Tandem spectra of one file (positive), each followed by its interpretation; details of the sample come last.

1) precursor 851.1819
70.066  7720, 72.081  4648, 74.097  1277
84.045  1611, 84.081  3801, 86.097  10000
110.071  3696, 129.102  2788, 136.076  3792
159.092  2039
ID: By mass alone: 110.071 C5H8N3+, 86.097 C5H12N+, 84.081 C5H10N+, 84.045 C4H6NO+, 74.097 C4H12N+, 72.081 C4H10N+, 70.066 C4H8N+. Possible markers: 110.071 (histidine immonium), 86.097 (leucine or isoleucine immonium), 84.081 (lysine or pipecolate immonium). RT 15.5 min.

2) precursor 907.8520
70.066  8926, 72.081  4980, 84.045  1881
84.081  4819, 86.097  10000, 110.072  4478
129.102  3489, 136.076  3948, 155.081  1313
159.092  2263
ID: By mass alone: 110.072 C5H8N3+, 86.097 C5H12N+, 84.081 C5H10N+, 84.045 C4H6NO+, 72.081 C4H10N+, 70.066 C4H8N+. Possible markers: 110.072 (histidine immonium), 86.097 (leucine or isoleucine immonium), 84.081 (lysine or pipecolate immonium). RT 15.5 min.

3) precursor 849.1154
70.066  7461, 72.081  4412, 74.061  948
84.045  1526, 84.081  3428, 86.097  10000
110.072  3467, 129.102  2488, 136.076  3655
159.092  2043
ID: By mass alone: 110.072 C5H8N3+, 86.097 C5H12N+, 84.081 C5H10N+, 84.045 C4H6NO+, 74.061 C3H8NO+, 72.081 C4H10N+, 70.066 C4H8N+. Possible markers: 110.072 (histidine immonium), 86.097 (leucine or isoleucine immonium), 84.081 (lysine or pipecolate immonium). RT 15.8 min.

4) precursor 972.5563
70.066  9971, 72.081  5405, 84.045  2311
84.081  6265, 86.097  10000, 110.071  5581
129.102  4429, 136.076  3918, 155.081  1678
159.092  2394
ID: By mass alone: 110.071 C5H8N3+, 86.097 C5H12N+, 84.081 C5H10N+, 84.045 C4H6NO+, 72.081 C4H10N+, 70.066 C4H8N+. Possible markers: 110.071 (histidine immonium), 86.097 (leucine or isoleucine immonium), 84.081 (lysine or pipecolate immonium). RT 15.8 min.

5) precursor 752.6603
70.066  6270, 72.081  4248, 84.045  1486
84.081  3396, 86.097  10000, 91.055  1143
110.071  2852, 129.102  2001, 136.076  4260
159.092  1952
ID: By mass alone: 110.071 C5H8N3+, 91.055 C7H7+, 86.097 C5H12N+, 84.081 C5H10N+, 84.045 C4H6NO+, 72.081 C4H10N+, 70.066 C4H8N+. Possible markers: 110.071 (histidine immonium), 86.097 (leucine or isoleucine immonium), 84.081 (lysine or pipecolate immonium). RT 15.8 min.

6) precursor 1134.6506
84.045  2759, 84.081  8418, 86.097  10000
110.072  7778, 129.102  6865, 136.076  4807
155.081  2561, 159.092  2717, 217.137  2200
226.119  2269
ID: By mass alone: 110.072 C5H8N3+, 86.097 C5H12N+, 84.081 C5H10N+, 84.045 C4H6NO+. Possible markers: 110.072 (histidine immonium), 86.097 (leucine or isoleucine immonium), 84.081 (lysine or pipecolate immonium). RT 15.9 min.

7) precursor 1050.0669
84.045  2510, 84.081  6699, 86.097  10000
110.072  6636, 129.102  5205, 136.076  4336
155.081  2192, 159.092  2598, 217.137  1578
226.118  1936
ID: By mass alone: 110.072 C5H8N3+, 86.097 C5H12N+, 84.081 C5H10N+, 84.045 C4H6NO+. Possible markers: 110.072 (histidine immonium), 86.097 (leucine or isoleucine immonium), 84.081 (lysine or pipecolate immonium). RT 15.9 min.

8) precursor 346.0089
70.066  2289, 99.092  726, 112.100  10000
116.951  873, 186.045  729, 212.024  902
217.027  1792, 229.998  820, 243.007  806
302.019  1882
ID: Mass differences fit CO2 to 302.019. By mass alone: 99.092 C5H11N2+, 70.066 C4H8N+. Possible markers: 70.066 (proline immonium). RT 15.9 min.

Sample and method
Instrument: Q Exactive HF
Run type: blank
Study: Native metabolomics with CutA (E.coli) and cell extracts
